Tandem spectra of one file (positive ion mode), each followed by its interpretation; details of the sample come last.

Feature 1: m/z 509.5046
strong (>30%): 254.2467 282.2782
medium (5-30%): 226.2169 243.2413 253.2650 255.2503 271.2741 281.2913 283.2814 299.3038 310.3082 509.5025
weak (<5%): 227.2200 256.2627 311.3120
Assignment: [M+H]+ of C32H64N2O2; a weak lead is N-[2-(tetradecanoylamino)ethyl]hexadecanamide, CCCCCCCCCCCCCCCC(=O)NCCNC(=O)CCCCCCCCCCCCC or something close to it. Class: Fatty Acyls. Confidence 0.50. tR 11.2 min.
Candidates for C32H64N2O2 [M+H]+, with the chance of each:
  N-[2-(tetradecanoylamino)ethyl]hexadecanamide, CCCCCCCCCCCCCCCC(=O)NCCNC(=O)CCCCCCCCCCCCC 0.50
  something else 0.50

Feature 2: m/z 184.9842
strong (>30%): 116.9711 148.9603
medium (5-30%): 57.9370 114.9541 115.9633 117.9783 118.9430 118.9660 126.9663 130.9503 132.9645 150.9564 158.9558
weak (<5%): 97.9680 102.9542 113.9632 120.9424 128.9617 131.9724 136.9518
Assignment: Likely inorganic or metal-containing ion. Confidence 0.80. tR 13.2 min.

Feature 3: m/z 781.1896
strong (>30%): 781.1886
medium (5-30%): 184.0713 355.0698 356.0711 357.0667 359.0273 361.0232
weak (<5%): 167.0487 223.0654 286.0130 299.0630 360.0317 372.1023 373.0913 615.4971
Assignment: Likely siloxane background ion. This scan alone may not settle the call. Confidence 0.92. tR 10.5 min.

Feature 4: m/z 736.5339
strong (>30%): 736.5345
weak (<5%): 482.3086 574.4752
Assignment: A weak lead: HexCer 34:2;O3, C40H75NO9, [M+Na]+. Another ion of the same compound would help confirm this. Confidence 0.80. tR 10.0 min.

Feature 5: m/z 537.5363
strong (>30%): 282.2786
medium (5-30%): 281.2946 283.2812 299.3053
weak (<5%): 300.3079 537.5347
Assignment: [M+H]+ of C34H68N2O2; a weak lead is N-[2-(hexadecanoylamino)ethyl]hexadecanamide, CCCCCCCCCCCCCCCC(=O)NCCNC(=O)CCCCCCCCCCCCCCC or something close to it. Class: Fatty Acyls. Confidence 0.68. tR 12.0 min.
Candidates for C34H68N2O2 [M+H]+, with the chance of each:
  N-[2-(hexadecanoylamino)ethyl]hexadecanamide, CCCCCCCCCCCCCCCC(=O)NCCNC(=O)CCCCCCCCCCCCCCC 0.68
  something else 0.32

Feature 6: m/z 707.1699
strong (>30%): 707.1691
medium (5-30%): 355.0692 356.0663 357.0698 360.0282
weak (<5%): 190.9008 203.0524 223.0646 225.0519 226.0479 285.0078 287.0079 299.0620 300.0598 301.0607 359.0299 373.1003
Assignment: Likely siloxane background ion. This scan alone may not settle the call. Confidence 0.93. tR 10.0 min.

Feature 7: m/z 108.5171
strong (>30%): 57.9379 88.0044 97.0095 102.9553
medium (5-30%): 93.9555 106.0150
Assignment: Likely inorganic or metal-containing ion. This scan alone may not settle the call. Confidence 0.78. tR 13.2 min.

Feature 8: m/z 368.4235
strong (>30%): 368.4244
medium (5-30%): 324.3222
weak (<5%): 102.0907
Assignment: Ion formula probably C25H54N+. This scan alone may not settle the call. tR 10.9 min.

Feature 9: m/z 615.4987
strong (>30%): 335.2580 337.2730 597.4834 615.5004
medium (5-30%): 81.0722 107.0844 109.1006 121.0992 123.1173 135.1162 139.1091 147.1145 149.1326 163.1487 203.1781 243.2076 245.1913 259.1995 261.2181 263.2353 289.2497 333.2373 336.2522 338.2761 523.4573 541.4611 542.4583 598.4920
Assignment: Precursor loses H2O to 597.4834. By mass alone: 149.1326 C11H17+, 135.1162 C10H15+, 123.1173 C9H15+, 109.1006 C8H13+, 107.0844 C8H11+. tR 10.5 min.

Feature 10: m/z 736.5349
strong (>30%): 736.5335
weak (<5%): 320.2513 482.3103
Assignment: A weak lead: HexCer 34:2;O3, C40H75NO9, [M+Na]+. Another ion of the same compound would help confirm this. Confidence 0.89. tR 9.9 min.

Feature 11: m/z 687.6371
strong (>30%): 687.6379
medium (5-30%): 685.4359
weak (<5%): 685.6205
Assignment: The ion is C42H84N2NaO3+. Another ion of the same compound would help confirm this. tR 11.3 min.

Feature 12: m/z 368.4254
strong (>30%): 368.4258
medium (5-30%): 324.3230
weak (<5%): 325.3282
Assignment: Ion formula probably C25H54N+. This scan alone may not settle the call. tR 13.0 min.

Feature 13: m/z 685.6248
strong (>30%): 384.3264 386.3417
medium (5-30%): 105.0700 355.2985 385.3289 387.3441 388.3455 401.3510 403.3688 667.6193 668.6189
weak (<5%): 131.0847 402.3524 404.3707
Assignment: Ion formula probably C44H81N2O3+. Confidence 0.59. tR 11.1 min.
Candidates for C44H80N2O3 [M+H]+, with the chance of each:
  CCCCCCCCCCCCCCCCCC(=O)NCc1cccc(CNC(=O)CCCCCCCCCCC(O)CCCCCC)c1 0.26
  something else 0.74

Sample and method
Source given for the study: food metagenome
Acquired on: maXis
Study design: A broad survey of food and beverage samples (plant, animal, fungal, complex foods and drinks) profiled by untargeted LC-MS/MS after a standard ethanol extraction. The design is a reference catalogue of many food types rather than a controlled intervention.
Sample: method: C18 reverse phase UHPLC, ESI positive, Bruker maXis impact HD; food category: food_source_plant; setting: solid material, frozen; material: Orange_raw; extract: ethanol-water (19:1)
Study: GFOP - Food - Beverage - Data set 1
